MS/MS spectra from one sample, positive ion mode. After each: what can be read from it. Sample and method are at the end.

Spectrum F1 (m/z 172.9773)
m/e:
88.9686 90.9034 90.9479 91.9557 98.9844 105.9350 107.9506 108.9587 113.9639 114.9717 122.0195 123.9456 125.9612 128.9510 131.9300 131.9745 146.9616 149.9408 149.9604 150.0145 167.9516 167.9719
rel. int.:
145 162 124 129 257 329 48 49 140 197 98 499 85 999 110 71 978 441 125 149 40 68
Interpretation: Likely inorganic or metal-containing ion. It comes off at 0.8 min.

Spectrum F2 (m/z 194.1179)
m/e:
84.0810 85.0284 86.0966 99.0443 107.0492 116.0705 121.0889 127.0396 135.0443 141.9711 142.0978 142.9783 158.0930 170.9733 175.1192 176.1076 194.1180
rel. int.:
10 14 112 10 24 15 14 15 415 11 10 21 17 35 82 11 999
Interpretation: By mass alone: 107.0492 C7H7O+, 86.0966 C5H12N+. Often a marker: 86.0966 (leucine or isoleucine immonium); isomers are possible. It comes off at 1.0 min.

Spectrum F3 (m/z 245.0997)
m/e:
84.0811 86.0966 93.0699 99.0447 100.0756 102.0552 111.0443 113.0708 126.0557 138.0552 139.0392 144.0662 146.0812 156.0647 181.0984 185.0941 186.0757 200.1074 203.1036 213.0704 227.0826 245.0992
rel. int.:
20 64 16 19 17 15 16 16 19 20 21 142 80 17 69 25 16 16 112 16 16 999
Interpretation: By mass alone: 138.0552 C7H8NO2+, 113.0708 C5H9N2O+, 102.0552 C4H8NO2+, 93.0699 C7H9+, 86.0966 C5H12N+, 84.0811 C5H10N+. Often a marker: 86.0966 (leucine or isoleucine immonium); isomers are possible. It comes off at 1.3 min.

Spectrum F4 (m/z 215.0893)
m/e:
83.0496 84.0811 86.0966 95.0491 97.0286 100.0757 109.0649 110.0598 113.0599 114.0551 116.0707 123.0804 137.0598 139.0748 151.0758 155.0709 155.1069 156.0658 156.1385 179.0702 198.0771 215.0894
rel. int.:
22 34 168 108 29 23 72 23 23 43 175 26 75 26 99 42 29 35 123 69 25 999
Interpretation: By mass alone: 156.0658 C7H10NO3+, 84.0811 C5H10N+. Often a marker: 84.0811 (lysine or pipecolate immonium); isomers are possible. It comes off at 1.4 min.

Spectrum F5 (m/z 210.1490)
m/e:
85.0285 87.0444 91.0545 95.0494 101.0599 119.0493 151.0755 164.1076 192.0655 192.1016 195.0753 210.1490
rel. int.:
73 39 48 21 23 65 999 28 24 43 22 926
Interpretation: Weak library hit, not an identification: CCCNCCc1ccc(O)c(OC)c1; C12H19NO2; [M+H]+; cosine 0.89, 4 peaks. By mass alone: 85.0285 C4H5O2+. It comes off at 1.5 min.

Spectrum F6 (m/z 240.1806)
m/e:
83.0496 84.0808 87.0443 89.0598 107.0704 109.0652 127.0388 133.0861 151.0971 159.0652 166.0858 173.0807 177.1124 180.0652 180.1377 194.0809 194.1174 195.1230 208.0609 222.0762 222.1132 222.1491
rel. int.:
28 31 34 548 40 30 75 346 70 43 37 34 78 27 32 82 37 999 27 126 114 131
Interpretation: No annotation. It comes off at 1.7 min.

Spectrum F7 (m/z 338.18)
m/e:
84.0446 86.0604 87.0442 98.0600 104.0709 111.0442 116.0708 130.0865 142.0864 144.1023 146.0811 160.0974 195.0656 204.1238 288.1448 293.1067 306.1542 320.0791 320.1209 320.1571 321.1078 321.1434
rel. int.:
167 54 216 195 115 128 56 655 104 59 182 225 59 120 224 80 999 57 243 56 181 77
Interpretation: By mass alone: 160.0974 C7H14NO3+, 146.0811 C6H12NO3+, 144.1023 C7H14NO2+, 142.0864 C7H12NO2+, 130.0865 C6H12NO2+, 116.0708 C5H10NO2+, 111.0442 C6H7O2+, 104.0709 C4H10NO2+, 98.0600 C5H8NO+, 87.0442 C4H7O2+, 86.0604 C4H8NO+, 84.0446 C4H6NO+. Often a marker: 84.0446 (glutamate or glutamine fragment); isomers are possible. It comes off at 1.9 min.

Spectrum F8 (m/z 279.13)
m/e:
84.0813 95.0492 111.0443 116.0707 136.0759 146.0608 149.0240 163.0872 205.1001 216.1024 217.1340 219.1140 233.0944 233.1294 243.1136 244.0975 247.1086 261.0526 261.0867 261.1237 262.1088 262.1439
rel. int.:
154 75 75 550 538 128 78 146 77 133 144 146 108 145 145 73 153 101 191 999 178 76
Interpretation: By mass alone: 136.0759 C8H10NO+, 116.0707 C5H10NO2+, 111.0443 C6H7O2+, 95.0492 C6H7O+. Often a marker: 136.0759 (tyrosine immonium); isomers are possible. It comes off at 2.1 min.

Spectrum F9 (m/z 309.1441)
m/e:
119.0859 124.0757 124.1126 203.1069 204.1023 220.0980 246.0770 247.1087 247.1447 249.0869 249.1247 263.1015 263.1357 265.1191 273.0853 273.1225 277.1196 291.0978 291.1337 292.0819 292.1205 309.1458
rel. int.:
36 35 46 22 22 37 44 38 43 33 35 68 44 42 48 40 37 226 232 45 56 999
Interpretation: By mass alone: 124.1126 C8H14N+, 124.0757 C7H10NO+, 119.0859 C9H11+. It comes off at 2.1 min.

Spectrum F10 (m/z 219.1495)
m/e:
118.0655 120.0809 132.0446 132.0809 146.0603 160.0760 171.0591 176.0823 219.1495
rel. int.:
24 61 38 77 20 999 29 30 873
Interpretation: By mass alone: 132.0809 C9H10N+, 120.0809 C8H10N+. It comes off at 2.1 min.

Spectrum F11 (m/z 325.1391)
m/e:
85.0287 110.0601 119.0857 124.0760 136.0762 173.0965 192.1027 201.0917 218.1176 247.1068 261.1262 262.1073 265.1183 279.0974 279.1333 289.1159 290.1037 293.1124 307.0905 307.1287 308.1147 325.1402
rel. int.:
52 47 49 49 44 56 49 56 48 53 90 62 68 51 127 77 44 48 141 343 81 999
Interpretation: By mass alone: 136.0762 C8H10NO+, 124.0760 C7H10NO+, 119.0857 C9H11+, 110.0601 C6H8NO+, 85.0287 C4H5O2+. It comes off at 2.1 min.

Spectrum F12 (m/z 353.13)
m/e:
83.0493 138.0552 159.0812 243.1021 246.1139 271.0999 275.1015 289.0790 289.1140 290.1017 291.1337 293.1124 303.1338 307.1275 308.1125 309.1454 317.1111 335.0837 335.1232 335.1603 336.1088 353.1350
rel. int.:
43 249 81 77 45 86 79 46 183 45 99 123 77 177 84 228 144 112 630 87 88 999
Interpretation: Probably not a sample metabolite as such: calcium adduct ion, CaC11H27N3O5S+. It comes off at 2.1 min.

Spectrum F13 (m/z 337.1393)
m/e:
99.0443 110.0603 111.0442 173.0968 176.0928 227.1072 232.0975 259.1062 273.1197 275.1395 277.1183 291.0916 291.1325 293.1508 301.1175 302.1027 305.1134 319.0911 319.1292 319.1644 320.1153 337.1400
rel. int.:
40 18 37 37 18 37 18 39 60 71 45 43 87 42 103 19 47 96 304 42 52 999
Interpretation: By mass alone: 111.0442 C6H7O2+, 110.0603 C6H8NO+, 99.0443 C5H7O2+. It comes off at 2.2 min.

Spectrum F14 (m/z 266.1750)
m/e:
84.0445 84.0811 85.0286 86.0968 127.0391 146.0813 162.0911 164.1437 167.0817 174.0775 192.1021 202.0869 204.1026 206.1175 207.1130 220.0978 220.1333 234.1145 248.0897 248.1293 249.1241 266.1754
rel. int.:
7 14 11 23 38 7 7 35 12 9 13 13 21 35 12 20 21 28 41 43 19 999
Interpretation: By mass alone: 164.1437 C11H18N+, 146.0813 C6H12NO3+, 127.0391 C6H7O3+, 86.0968 C5H12N+, 85.0286 C4H5O2+, 84.0811 C5H10N+, 84.0445 C4H6NO+. Often a marker: 86.0968 (leucine or isoleucine immonium), 84.0811 (lysine or pipecolate immonium), 84.0445 (glutamate or glutamine fragment); isomers are possible. It comes off at 2.2 min.

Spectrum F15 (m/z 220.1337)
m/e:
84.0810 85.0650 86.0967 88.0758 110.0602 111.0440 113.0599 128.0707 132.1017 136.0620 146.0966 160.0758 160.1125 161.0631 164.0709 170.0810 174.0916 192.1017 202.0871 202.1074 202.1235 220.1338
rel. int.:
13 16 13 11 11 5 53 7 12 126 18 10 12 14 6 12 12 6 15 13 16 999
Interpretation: By mass alone: 160.1125 C11H14N+, 146.0966 C10H12N+, 128.0707 C6H10NO2+, 113.0599 C6H9O2+, 110.0602 C6H8NO+, 88.0758 C4H10NO+, 86.0967 C5H12N+, 85.0650 C5H9O+, 84.0810 C5H10N+. It comes off at 2.2 min.

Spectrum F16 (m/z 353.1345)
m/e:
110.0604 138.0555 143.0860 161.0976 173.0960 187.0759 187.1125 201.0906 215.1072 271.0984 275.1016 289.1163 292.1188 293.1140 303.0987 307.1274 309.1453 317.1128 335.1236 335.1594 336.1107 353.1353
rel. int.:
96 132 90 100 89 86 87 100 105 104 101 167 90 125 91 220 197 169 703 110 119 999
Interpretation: By mass alone: 143.0860 C11H11+, 138.0555 C7H8NO2+, 110.0604 C6H8NO+. It comes off at 2.2 min.

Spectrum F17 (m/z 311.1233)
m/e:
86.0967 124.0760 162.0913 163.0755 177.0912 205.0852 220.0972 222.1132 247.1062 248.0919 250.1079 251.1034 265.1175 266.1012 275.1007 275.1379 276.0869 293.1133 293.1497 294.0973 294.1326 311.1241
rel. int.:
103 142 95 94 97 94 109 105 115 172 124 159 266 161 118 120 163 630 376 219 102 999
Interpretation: By mass alone: 124.0760 C7H10NO+, 86.0967 C5H12N+. Often a marker: 86.0967 (leucine or isoleucine immonium); isomers are possible. It comes off at 2.3 min.

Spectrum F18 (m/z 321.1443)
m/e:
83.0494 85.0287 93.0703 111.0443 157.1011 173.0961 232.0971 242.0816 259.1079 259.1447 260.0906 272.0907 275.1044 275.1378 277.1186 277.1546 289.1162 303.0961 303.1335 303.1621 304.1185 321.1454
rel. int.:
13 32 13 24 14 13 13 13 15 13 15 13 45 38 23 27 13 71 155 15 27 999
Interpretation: By mass alone: 111.0443 C6H7O2+, 93.0703 C7H9+, 85.0287 C4H5O2+, 83.0494 C5H7O+. It comes off at 2.3 min.

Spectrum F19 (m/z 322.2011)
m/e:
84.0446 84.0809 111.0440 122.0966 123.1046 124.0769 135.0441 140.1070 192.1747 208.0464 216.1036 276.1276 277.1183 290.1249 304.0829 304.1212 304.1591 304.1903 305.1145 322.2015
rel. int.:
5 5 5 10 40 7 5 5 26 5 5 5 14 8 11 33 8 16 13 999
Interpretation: By mass alone: 140.1070 C8H14NO+, 122.0966 C8H12N+, 111.0440 C6H7O2+, 84.0809 C5H10N+, 84.0446 C4H6NO+. It comes off at 2.3 min.

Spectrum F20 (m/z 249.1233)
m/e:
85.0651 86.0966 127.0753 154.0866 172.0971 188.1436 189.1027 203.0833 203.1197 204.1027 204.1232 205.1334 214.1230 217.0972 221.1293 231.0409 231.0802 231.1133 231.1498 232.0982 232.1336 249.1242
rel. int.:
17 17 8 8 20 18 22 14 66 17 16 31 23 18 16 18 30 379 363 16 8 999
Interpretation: No confident match or formula. It comes off at 2.3 min.

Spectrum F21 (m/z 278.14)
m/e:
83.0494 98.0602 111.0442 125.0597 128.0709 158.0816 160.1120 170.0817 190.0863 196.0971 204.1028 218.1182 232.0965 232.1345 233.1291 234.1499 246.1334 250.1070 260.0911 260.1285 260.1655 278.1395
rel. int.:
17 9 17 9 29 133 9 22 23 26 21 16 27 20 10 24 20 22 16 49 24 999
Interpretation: By mass alone: 170.0817 C8H12NO3+, 160.1120 C11H14N+, 158.0816 C7H12NO3+, 128.0709 C6H10NO2+, 125.0597 C7H9O2+, 111.0442 C6H7O2+, 98.0602 C5H8NO+, 83.0494 C5H7O+. It comes off at 2.3 min.

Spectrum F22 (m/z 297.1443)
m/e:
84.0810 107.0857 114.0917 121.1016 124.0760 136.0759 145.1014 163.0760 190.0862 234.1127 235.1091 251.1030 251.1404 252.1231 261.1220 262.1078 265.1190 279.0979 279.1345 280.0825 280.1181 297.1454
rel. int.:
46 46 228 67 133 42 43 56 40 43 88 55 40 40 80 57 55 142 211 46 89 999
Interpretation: By mass alone: 136.0759 C8H10NO+, 124.0760 C7H10NO+, 121.1016 C9H13+, 114.0917 C6H12NO+, 107.0857 C8H11+, 84.0810 C5H10N+. Often a marker: 136.0759 (tyrosine immonium), 84.0810 (lysine or pipecolate immonium); isomers are possible. It comes off at 2.3 min.

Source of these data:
Source given for the study: environmental samples
Acquired on: Q Exactive
Run details: extract: PPL solid-phase extraction, methanol elution; method: C18 reverse phase, positive ESI, Q Exactive; latitude and longitude as deposited: 34.85 N, 121.42 W; material: seawater dissolved organic matter
Dataset: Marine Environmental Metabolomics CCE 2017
